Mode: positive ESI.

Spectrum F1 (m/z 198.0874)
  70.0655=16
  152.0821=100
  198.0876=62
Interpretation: C8H12N3O3+; most likely C8H11N3O3 as [M+H]+. No structure assigned. It comes off at 1.1 min.
Annotated peaks: 70.0655 C4H8N+ | 152.0821 C7H10N3O+ (loss of CH2O2) | 198.0876 C8H12N3O3+ precursor

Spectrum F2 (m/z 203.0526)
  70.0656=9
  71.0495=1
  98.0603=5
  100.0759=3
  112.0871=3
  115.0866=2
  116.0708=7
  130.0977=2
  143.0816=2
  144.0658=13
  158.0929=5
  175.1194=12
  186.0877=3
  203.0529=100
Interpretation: Small ions: 98.0603 C5H8NO+, 71.0495 C4H7O+. It comes off at 1.1 min.

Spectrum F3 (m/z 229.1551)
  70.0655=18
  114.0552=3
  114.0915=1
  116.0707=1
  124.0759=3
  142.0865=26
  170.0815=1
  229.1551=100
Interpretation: [M]+ of C11H21N2O3; best candidate, uncertain: Tmap, CC(C(=O)N1CCCC1C(=O)[O-])[N+](C)(C)C. Likely class: Carboxylic acids and derivatives. It comes off at 1.2 min.
Annotated peaks: 70.0655 C4H8N+ | 114.0552 C5H8NO2+ | 124.0759 C7H10NO+ | 142.0865 C7H12NO2+ (loss of C4H9NO) | 170.0815 C8H12NO3+ (loss of C3H9N) | 229.1551 C11H21N2O3+ precursor
Candidates for C11H20N2O3 [M]+, with the chance of each: Tmap, CC(C(=O)N1CCCC1C(=O)[O-])[N+](C)(C)C: 0.69 | something else: 0.31

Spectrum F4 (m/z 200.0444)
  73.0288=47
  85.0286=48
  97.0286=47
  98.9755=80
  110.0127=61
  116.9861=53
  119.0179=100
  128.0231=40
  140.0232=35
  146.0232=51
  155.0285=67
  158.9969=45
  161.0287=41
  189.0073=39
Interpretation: Losses from the precursor: C2H4O2 to 140.0232. Small ions: 97.0286 C5H5O2+. It comes off at 1.2 min.

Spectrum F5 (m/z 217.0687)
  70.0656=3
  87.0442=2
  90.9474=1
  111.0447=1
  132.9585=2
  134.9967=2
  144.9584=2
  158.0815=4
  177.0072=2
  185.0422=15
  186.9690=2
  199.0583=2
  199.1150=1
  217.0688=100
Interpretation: Losses from the precursor: H2O to 199.0583, CH4O to 185.0422. Small ions: 87.0442 C4H7O2+, 70.0656 C4H8N+. Often a marker: 70.0656 (proline immonium); isomers are possible. It comes off at 1.3 min.

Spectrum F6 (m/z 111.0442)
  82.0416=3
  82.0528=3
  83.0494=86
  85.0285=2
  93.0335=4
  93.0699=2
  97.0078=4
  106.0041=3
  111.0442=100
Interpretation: C6H7O2+; most likely C6H6O2 as [M+H]+. No structure assigned. It comes off at 1.4 min.
Annotated peaks: 83.0494 C5H7O+ (loss of CO) | 93.0335 C6H5O+ (loss of H2O) | 111.0442 C6H7O2+ precursor
Candidates for C6H6O2 [M+H]+, with the chance of each: Hydroquinone, Oc1ccc(O)cc1: 0.09 | Resorcinol, Oc1cccc(O)c1: 0.06 | Catechol, Oc1ccccc1O: 0.06 | 5-Methylfurfural, Cc1ccc(C=O)o1: 0.04 | something else: 0.75

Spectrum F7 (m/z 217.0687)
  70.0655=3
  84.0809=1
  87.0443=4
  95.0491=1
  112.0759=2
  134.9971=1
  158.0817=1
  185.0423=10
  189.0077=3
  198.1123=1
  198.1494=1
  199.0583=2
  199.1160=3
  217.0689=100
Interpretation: Losses from the precursor: H2O to 199.0583, CH4O to 185.0423. Small ions: 112.0759 C6H10NO+, 95.0491 C6H7O+, 87.0443 C4H7O2+, 70.0655 C4H8N+. Often a marker: 70.0655 (proline immonium); isomers are possible. It comes off at 1.5 min.

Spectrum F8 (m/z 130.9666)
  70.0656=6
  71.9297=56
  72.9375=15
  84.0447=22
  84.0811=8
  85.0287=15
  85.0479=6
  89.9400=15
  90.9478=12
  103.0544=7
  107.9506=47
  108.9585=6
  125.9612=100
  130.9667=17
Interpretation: Reads as inorganic or metal-containing ion. It comes off at 1.7 min.

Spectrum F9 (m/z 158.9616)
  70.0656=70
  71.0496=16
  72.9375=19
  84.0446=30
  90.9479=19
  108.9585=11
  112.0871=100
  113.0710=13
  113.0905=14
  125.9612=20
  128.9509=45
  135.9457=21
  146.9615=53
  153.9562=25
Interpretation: Reads as inorganic or metal-containing ion. A better scan would help confirm this. It comes off at 1.7 min.

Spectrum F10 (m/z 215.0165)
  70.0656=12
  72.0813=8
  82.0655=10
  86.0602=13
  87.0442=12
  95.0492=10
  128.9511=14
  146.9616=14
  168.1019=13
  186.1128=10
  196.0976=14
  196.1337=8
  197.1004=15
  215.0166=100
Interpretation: Small ions: 87.0442 C4H7O2+. It comes off at 1.7 min.

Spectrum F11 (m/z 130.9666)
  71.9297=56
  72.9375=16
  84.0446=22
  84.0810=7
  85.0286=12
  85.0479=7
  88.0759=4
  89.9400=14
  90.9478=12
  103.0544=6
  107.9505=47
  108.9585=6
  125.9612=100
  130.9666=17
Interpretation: Reads as inorganic or metal-containing ion. It comes off at 1.8 min.

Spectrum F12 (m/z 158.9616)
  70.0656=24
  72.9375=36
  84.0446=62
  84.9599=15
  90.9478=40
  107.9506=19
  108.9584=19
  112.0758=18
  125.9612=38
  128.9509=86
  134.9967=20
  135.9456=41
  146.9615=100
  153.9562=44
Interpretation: Reads as inorganic or metal-containing ion. It comes off at 1.9 min.

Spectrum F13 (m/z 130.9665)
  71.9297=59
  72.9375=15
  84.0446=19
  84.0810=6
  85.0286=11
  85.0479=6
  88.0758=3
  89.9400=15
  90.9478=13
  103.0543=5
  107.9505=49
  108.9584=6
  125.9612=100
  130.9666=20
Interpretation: Reads as inorganic or metal-containing ion. It comes off at 2.0 min.

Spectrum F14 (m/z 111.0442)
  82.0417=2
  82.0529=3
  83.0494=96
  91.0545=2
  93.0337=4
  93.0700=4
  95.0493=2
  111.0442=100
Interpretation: C6H7O2+; most likely C6H6O2 as [M+H]+. No structure assigned. It comes off at 2.0 min.
Annotated peaks: 83.0494 C5H7O+ (loss of CO) | 93.0337 C6H5O+ (loss of H2O) | 111.0442 C6H7O2+ precursor
Candidates for C6H6O2 [M+H]+, with the chance of each: Hydroquinone, Oc1ccc(O)cc1: 0.09 | Resorcinol, Oc1cccc(O)c1: 0.06 | Catechol, Oc1ccccc1O: 0.06 | 5-Methylfurfural, Cc1ccc(C=O)o1: 0.04 | something else: 0.75

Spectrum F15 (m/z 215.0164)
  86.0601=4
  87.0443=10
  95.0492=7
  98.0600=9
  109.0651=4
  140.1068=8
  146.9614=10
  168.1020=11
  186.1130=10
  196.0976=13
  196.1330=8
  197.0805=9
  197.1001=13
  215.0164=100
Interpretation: Reads as inorganic or metal-containing ion. A better scan would help confirm this. It comes off at 2.1 min.

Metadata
Species: Solanum lycopersicum
MS platform: Q Exactive
Material: Placenta
Method: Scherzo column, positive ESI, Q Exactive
Extract: methanol-water (1:1)
Project: Tomato Endophyte Positive Mode
